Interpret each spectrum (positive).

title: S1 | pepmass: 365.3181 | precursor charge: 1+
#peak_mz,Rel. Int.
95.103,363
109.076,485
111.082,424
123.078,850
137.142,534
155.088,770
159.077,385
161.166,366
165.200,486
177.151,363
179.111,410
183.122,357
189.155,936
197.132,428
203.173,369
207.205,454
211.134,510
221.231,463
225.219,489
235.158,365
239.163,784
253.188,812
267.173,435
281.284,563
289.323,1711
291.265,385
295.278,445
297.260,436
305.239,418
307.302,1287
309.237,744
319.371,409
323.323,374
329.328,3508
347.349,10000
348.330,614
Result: Best ion formula, uncertain: C27H41+. A better scan would help confirm this. Much of the strong signal is not assigned to this ion. Eluted at 1995 s.

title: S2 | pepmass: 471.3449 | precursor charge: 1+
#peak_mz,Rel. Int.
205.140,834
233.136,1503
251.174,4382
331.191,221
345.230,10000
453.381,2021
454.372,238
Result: The ion is C30H47O4+. A better scan would help confirm this. Much of the strong signal is not assigned to this ion. Eluted at 1968 s.

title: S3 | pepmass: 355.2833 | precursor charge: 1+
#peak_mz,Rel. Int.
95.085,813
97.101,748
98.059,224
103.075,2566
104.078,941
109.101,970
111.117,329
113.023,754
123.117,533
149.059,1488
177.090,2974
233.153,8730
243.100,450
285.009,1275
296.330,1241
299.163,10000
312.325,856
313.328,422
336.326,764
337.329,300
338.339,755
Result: Best ion formula, uncertain: C21H39O4+. A better scan would help confirm this. Eluted at 1978 s.

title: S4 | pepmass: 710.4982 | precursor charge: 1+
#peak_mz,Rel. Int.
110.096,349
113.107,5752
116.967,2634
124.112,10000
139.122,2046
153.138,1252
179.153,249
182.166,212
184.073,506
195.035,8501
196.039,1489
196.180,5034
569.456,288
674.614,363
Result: Fragments with one fitting formula: 153.138 C9H17N2+, 139.122 C8H15N2+, 124.112 C8H14N+, 113.107 C6H13N2+. No formula scored well. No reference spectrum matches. Eluted at 2016 s.

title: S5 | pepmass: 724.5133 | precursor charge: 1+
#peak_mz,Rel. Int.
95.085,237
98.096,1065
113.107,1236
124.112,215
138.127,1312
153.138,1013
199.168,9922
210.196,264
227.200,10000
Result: Fragments with one fitting formula: 153.138 C9H17N2+, 138.127 C9H16N+, 113.107 C6H13N2+, 98.096 C6H12N+. No formula scored well. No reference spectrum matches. Eluted at 2011 s.

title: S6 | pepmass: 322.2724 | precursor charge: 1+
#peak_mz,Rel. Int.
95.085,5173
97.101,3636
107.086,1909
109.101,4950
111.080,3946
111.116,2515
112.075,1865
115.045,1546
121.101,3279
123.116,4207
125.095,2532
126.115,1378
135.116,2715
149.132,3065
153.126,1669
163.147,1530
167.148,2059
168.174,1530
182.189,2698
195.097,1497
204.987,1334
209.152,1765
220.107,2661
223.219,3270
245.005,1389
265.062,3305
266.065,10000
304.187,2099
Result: The ion is C20H36NO2+. Confidence 0.95. Eluted at 2017 s.
Assigned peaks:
m/z 95.085 C7H11+
m/z 97.101 C7H13+
m/z 107.086 C8H11+
m/z 109.101 C8H13+
m/z 111.080 C7H11O+
m/z 111.116 C8H15+
m/z 121.101 C9H13+
m/z 123.116 C9H15+ (C11H21NO2 lost)
m/z 125.095 C8H13O+ (C12H23NO lost)
m/z 135.116 C10H15+ (C10H21NO2 lost)
m/z 149.132 C11H17+ (C9H19NO2 lost)
m/z 153.126 C10H17O+ (C10H19NO lost)
m/z 163.147 C12H19+ (C8H17NO2 lost)
m/z 168.174 C11H22N+ (C9H14O2 lost)
m/z 182.189 C12H24N+ (C8H12O2 lost)
m/z 209.152 C13H21O2+ (C7H15N lost)

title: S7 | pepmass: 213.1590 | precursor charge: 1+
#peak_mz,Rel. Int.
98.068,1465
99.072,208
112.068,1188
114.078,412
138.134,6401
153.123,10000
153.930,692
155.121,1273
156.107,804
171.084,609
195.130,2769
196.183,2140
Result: The ion is C11H21N2O2+. A better scan would help confirm this. Much of the strong signal is not assigned to this ion. Eluted at 1974 s.

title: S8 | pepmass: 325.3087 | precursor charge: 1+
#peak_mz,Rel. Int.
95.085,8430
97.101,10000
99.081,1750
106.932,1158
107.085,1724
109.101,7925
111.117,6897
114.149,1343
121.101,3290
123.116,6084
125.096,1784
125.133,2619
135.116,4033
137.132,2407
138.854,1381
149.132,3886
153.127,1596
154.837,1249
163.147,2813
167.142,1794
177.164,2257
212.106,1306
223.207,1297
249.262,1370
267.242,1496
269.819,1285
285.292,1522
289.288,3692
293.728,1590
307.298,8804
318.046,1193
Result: C21H41O2+; most likely C21H40O2 as [M+H]+. No structure assigned. Likely class: Fatty Acyls. Confidence 0.90. Eluted at 1944 s.
Assigned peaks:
m/z 95.085 C7H11+
m/z 97.101 C7H13+
m/z 99.081 C6H11O+
m/z 107.085 C8H11+
m/z 109.101 C8H13+
m/z 111.117 C8H15+
m/z 121.101 C9H13+
m/z 123.116 C9H15+
m/z 125.096 C8H13O+
m/z 125.133 C9H17+
m/z 135.116 C10H15+ (C11H26O2 lost)
m/z 137.132 C10H17+ (C11H24O2 lost)
m/z 149.132 C11H17+ (C10H24O2 lost)
m/z 153.127 C10H17O+ (C11H24O lost)
m/z 163.147 C12H19+ (C9H22O2 lost)
m/z 167.142 C11H19O+ (C10H22O lost)
m/z 177.164 C13H21+ (C8H20O2 lost)
m/z 289.288 C21H37+ (2 H2O lost)
m/z 307.298 C21H39O+ (H2O lost)

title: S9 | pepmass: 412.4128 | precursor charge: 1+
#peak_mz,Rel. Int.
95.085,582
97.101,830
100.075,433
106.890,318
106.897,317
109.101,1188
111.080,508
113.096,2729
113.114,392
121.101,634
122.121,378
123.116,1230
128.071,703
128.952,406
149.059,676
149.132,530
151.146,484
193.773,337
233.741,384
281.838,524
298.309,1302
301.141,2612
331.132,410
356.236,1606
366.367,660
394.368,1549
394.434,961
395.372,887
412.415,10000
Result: Best ion formula, uncertain: C26H54NO2+. Eluted at 1947 s.

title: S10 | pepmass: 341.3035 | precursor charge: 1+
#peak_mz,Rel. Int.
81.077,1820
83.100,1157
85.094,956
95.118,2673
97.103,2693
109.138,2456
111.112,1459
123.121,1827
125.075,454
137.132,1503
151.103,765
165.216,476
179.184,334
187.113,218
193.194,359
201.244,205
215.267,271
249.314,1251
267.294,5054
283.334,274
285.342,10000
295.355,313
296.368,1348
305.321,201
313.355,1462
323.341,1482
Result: Best ion formula, uncertain: C21H41O3+. Much of the strong signal is not assigned to this ion. Eluted at 1954 s.

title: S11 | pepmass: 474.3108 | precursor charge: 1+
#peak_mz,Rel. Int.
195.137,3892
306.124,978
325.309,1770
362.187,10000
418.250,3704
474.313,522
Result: Mass differences fit C4H8 to 418.250. Formula candidates: C28H45NO3P+ (score 0.24, explains 94%). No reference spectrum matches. Eluted at 1913 s.

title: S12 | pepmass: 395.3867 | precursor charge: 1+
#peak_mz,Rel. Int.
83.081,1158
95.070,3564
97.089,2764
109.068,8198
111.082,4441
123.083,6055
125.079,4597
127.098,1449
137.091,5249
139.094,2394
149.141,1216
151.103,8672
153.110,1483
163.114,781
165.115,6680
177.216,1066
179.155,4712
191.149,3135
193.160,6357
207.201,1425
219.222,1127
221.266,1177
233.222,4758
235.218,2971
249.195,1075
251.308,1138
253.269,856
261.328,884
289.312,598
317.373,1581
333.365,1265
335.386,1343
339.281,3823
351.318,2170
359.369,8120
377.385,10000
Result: The ion is C26H51O2+. A better scan would help confirm this. Much of the strong signal is not assigned to this ion. Eluted at 1933 s.

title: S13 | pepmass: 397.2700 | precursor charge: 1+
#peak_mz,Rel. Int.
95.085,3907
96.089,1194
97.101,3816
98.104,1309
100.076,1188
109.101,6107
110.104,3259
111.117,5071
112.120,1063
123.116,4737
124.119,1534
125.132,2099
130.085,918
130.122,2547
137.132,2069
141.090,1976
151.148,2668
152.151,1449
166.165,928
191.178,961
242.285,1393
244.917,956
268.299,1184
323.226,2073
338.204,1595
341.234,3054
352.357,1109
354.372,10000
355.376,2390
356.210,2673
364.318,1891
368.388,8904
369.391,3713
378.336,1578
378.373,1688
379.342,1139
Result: Fragments with one fitting formula: 151.148 C11H19+, 137.132 C10H17+, 125.132 C9H17+, 123.116 C9H15+, 111.117 C8H15+, 109.101 C8H13+, 100.076 C5H10NO+, 97.101 C7H13+, 95.085 C7H11+. No formula scored well. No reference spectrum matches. Eluted at 1972 s.

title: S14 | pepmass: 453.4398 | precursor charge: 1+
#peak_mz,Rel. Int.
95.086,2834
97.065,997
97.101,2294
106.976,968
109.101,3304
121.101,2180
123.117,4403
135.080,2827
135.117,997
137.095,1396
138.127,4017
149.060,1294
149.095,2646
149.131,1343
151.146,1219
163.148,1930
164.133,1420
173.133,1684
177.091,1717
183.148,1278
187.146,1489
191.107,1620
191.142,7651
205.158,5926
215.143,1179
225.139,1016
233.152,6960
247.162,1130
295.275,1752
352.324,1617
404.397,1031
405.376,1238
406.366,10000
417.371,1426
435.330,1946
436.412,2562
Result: Best ion formula, uncertain: C28H57N2O2+. Another ion of the same compound would help confirm this. Confidence 0.81. Eluted at 1949 s.
Assigned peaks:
m/z 95.086 C7H11+
m/z 97.065 C6H9O+
m/z 97.101 C7H13+
m/z 109.101 C8H13+
m/z 121.101 C9H13+
m/z 123.117 C9H15+
m/z 135.080 C9H11O+
m/z 135.117 C10H15+
m/z 137.095 C9H13O+
m/z 138.127 C9H16N+
m/z 149.095 C10H13O+
m/z 149.131 C11H17+
m/z 163.148 C12H19+
m/z 173.133 C13H17+
m/z 183.148 C10H19N2O+
m/z 191.142 C13H19O+
m/z 205.158 C14H21O+
m/z 295.275 C18H35N2O+ (C10H22O lost)
m/z 436.412 C28H54NO2+ (NH3 lost)

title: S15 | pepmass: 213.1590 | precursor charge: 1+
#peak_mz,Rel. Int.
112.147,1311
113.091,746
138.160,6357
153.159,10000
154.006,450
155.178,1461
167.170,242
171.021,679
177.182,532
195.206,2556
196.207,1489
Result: The ion is C11H21N2O2+. A better scan would help confirm this. Much of the strong signal is not assigned to this ion. Eluted at 1911 s.

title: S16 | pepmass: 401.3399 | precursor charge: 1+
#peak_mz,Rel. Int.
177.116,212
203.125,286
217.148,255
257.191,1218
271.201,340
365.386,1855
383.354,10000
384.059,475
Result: The ion is C27H45O2+. A better scan would help confirm this. Much of the strong signal is not assigned to this ion. Eluted at 1964 s.

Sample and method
Organism: Homo sapiens
MS platform: LTQ Orbitrap Velos
Preparation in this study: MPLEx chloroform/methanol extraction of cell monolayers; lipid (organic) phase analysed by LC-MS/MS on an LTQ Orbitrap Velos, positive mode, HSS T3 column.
Time: 24 h
Method: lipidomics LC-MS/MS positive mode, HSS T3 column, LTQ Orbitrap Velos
Treatment: icMERS-CoV infection
Material: primary human airway epithelial cells
Data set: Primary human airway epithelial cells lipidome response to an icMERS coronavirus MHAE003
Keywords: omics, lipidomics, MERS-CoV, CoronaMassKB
